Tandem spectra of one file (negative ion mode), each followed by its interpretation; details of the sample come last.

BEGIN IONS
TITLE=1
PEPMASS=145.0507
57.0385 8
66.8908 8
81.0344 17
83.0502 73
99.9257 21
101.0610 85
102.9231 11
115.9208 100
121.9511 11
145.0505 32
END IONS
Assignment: The ion is C6H9O4-. Likely class: Fatty Acyls. A better scan would help confirm this. Estimated probability 0.98. The spectrum may be mixed. RT 2.0 min. Collision energy 57.
Peaks: 81.0344: C5H5O- (CH2O2 + H2O lost); 83.0502: C5H7O- (CH2O3 lost); 101.0610: C5H9O2- (CO2 lost); 145.0505: precursor

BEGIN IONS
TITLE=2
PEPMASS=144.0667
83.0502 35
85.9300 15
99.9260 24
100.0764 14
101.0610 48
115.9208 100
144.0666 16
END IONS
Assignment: Ion C6H10NO3-, likely [M-H]- of C6H11NO3; structure open. RT 2.0 min. Collision energy 57.

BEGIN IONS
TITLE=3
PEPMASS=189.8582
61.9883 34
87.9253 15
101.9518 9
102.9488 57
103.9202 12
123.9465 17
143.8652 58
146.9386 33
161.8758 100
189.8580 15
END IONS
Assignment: Likely inorganic or metal-containing ion. Estimated probability 0.80. RT 2.0 min. Collision energy 57.

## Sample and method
Study organism: Eggerthella lenta
Acquired on: Thermo Q Exactive HF hybrid Orbitrap
This injection: time: 44; time point: TP3; sample: HR_2243_TP3i_3; material: Bacterial culture supernatant; chromatography: HILIC; ACQUITY UPLC BEH Amide (150 x 2.1mm,1.7um); strain: 2243
Title: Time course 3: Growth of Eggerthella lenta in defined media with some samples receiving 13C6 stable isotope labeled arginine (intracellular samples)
